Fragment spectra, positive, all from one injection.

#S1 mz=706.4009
87.0438:27[C4H7O2+] 89.0599:26[C4H9O2+] 103.0387:100[C4H7O3+] 103.0759:15[C5H11O2+] 133.0854:34 177.1122:23[C8H17O4+] 207.1219:14[C9H19O5+] 221.1402:15[C13H19NO2+•] 228.1275:14 235.1191:15[C13H17NO3+•] 272.1557:14[C21H20+•] 703.8984:20 704.3892:22 704.8982:15
Assignment: Ion formula probably C34H60NO14+. Confidence 0.81. It comes off at 224 s.

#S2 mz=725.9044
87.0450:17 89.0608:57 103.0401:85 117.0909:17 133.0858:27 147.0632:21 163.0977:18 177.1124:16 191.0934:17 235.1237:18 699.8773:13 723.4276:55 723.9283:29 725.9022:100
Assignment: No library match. No confident formula. It comes off at 224 s.

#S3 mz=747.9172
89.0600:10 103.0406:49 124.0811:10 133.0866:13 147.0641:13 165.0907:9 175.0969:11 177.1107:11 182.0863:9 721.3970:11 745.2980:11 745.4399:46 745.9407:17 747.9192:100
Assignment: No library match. No confident formula. Small ions: 89.0600 C4H9O2+. It comes off at 225 s.

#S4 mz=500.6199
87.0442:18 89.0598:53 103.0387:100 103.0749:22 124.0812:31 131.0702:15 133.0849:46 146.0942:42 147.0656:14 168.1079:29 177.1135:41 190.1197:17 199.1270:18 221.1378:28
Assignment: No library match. No confident formula. Small ions: 131.0702 C6H11O3+, 103.0387 C4H7O3+, 89.0598 C4H9O2+, 87.0442 C4H7O2+. It comes off at 226 s.

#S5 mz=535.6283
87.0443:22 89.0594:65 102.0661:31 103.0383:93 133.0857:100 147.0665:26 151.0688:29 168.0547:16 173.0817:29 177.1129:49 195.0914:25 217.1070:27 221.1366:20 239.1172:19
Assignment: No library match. No confident formula. Small ions: 103.0383 C4H7O3+, 89.0594 C4H9O2+, 87.0443 C4H7O2+. It comes off at 228 s.

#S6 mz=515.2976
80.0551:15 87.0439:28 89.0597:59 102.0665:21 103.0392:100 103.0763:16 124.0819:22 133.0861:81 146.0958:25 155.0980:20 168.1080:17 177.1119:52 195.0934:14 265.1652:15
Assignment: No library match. No confident formula. Small ions: 146.0958 C10H12N+, 103.0392 C4H7O3+, 89.0597 C4H9O2+, 87.0439 C4H7O2+. It comes off at 228 s.

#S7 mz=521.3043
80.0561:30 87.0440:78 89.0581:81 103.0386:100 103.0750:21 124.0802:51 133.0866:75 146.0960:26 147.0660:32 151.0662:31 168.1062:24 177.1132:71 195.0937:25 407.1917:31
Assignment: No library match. No confident formula. Small ions: 146.0960 C10H12N+, 103.0386 C4H7O3+, 87.0440 C4H7O2+. It comes off at 228 s.

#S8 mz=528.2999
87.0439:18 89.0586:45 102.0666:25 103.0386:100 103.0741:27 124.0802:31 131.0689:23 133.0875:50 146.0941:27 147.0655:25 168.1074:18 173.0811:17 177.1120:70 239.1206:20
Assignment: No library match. No confident formula. Small ions: 103.0386 C4H7O3+, 89.0586 C4H9O2+, 87.0439 C4H7O2+. It comes off at 228 s.

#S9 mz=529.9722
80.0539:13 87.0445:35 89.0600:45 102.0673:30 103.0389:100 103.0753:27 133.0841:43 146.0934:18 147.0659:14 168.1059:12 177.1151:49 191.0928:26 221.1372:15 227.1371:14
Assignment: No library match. No confident formula. Small ions: 103.0389 C4H7O3+, 89.0600 C4H9O2+, 87.0445 C4H7O2+. It comes off at 230 s.

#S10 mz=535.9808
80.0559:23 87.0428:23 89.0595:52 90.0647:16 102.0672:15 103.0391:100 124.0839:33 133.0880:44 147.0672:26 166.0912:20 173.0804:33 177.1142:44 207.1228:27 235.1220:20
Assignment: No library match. No confident formula. Small ions: 103.0391 C4H7O3+, 89.0595 C4H9O2+. It comes off at 230 s.

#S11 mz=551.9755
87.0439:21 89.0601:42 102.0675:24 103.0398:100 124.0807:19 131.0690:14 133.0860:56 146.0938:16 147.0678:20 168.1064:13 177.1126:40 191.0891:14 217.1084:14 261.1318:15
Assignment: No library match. No confident formula. Small ions: 89.0601 C4H9O2+, 87.0439 C4H7O2+. It comes off at 231 s.

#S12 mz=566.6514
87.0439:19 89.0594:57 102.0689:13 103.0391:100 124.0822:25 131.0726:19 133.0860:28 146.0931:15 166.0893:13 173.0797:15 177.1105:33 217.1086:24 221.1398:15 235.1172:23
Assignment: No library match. No confident formula. Small ions: 103.0391 C4H7O3+, 89.0594 C4H9O2+, 87.0439 C4H7O2+. It comes off at 232 s.

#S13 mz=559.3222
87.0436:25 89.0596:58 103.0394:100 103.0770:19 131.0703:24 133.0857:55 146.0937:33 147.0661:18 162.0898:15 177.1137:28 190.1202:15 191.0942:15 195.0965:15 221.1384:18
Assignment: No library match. No confident formula. Small ions: 131.0703 C6H11O3+, 103.0394 C4H7O3+, 89.0596 C4H9O2+, 87.0436 C4H7O2+. It comes off at 232 s.

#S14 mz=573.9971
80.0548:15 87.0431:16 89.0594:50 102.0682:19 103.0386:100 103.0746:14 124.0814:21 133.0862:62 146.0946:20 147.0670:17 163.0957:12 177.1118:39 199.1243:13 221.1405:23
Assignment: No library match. No confident formula. Small ions: 103.0386 C4H7O3+, 89.0594 C4H9O2+, 87.0431 C4H7O2+. It comes off at 233 s.

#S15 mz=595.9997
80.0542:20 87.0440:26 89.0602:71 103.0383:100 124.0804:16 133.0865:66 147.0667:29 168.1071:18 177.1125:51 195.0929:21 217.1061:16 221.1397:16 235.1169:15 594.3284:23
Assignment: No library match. No confident formula. Small ions: 103.0383 C4H7O3+, 89.0602 C4H9O2+, 87.0440 C4H7O2+. It comes off at 234 s.

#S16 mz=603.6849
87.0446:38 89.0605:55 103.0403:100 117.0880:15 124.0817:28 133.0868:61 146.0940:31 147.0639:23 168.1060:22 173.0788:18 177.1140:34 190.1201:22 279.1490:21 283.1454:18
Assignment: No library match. No confident formula. Small ions: 89.0605 C4H9O2+, 87.0446 C4H7O2+. It comes off at 236 s.

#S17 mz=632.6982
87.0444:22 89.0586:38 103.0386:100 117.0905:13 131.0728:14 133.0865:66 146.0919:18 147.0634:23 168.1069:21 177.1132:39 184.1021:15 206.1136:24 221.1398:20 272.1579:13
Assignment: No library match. No confident formula. Small ions: 146.0919 C5H12N3O2+, 103.0386 C4H7O3+, 89.0586 C4H9O2+, 87.0444 C4H7O2+. It comes off at 237 s.

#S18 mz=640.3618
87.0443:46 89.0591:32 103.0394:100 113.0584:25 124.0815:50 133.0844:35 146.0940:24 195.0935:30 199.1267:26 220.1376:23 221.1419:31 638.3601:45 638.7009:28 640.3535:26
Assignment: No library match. No confident formula. Small ions: 103.0394 C4H7O3+, 89.0591 C4H9O2+, 87.0443 C4H7O2+. It comes off at 238 s.

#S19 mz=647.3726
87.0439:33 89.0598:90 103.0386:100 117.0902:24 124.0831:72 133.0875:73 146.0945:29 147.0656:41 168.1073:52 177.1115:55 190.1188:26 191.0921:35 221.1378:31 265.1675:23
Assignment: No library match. No confident formula. Small ions: 103.0386 C4H7O3+, 89.0598 C4H9O2+, 87.0439 C4H7O2+. It comes off at 238 s.

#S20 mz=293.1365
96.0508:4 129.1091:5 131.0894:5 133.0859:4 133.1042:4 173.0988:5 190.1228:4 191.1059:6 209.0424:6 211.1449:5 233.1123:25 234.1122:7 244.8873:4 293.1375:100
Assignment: Ion formula probably C14H22NaO5+. This scan alone may not settle the call. It comes off at 247 s.

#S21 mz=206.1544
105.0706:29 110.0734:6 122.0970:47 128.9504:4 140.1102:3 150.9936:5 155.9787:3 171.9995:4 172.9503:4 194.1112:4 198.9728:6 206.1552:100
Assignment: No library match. Tentative formulas, best first: C13H20NO+ (47% of fragment height). The first would be C13H19NO as [M+H]+. If C13H20NO+: peaks explained: 122.0970 C8H12N+, 105.0706 C8H9+. It comes off at 248 s.

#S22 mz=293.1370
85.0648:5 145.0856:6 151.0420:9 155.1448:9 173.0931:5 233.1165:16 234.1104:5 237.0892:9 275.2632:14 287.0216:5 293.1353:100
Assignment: Ion formula probably C14H22NaO5+. This scan alone may not settle the call. It comes off at 248 s.

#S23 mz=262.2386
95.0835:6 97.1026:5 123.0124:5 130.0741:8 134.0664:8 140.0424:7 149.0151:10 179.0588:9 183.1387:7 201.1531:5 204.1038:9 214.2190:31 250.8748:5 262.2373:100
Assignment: Composition C14H32NO3+; not identified further. This scan alone may not settle the call. It comes off at 252 s.

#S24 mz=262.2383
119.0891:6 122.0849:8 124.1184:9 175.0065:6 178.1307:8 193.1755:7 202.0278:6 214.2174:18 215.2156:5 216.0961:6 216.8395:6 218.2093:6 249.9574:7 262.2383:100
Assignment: Composition C14H32NO3+; not identified further. This scan alone may not settle the call. It comes off at 253 s.

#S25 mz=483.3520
81.0664:8 117.0905:100[C6H13O2+] 161.8378:8 175.1305:27 177.1110:9[C8H17O4+] 227.1683:9 233.1584:7 291.2322:10 321.1777:8 379.2669:10[C19H39O7+ loss of C5H12O2] 387.2378:7 426.2950:8 441.3019:8 463.0459:9
Assignment: Tentatively PPG (8), CC(O)COC(C)COC(C)COC(C)COC(C)COC(C)COC(C)COC(C)CO (C24H50O9, [M+H]+). Class: Organooxygen compounds. Confidence 0.63. It comes off at 260 s.
Structure candidates for C24H50O9 [M+H]+, most likely first: 0.63 PPG (8), CC(O)COC(C)COC(C)COC(C)COC(C)COC(C)COC(C)COC(C)CO; 0.03 CC(O)COC(C)COC(C)COC(C)COCC(C)OCC(C)OCC(C)OCC(C)O; 0.34 other

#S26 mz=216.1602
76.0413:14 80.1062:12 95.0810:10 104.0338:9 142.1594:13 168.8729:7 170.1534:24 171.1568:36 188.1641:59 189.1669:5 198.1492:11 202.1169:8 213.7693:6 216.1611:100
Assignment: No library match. No confident formula. Precursor loses H2O to 198.1492, CO to 188.1641, CH2O2 to 170.1534, C2H2O3 to 142.1594. Small ions: 142.1594 C9H20N+, 104.0338 C3H6NO3+. It comes off at 262 s.

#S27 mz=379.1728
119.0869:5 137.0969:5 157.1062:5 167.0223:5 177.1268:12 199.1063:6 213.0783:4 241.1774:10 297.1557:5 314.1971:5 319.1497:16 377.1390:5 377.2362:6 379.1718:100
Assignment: Ion formula probably C18H28NaO7+. It comes off at 266 s.

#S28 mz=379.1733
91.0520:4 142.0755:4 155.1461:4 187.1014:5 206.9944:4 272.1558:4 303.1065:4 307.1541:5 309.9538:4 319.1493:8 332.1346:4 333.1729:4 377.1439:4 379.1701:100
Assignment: Ion formula probably C18H28NaO7+. This scan alone may not settle the call. It comes off at 268 s.

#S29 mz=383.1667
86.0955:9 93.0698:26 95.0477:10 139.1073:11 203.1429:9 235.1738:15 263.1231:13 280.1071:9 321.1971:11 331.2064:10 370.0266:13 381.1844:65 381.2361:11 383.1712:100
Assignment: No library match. No confident formula. Small ions: 93.0698 C7H9+, 86.0955 C5H12N+. It comes off at 271 s.

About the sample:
Sample origin: Homo sapiens
Instrument: maXis impact HD
This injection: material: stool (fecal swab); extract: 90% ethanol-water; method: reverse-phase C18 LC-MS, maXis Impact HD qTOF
Title: American Gut Phase 1 - Metabolomics
Tags: human, stool, fecal, metabolome
Repository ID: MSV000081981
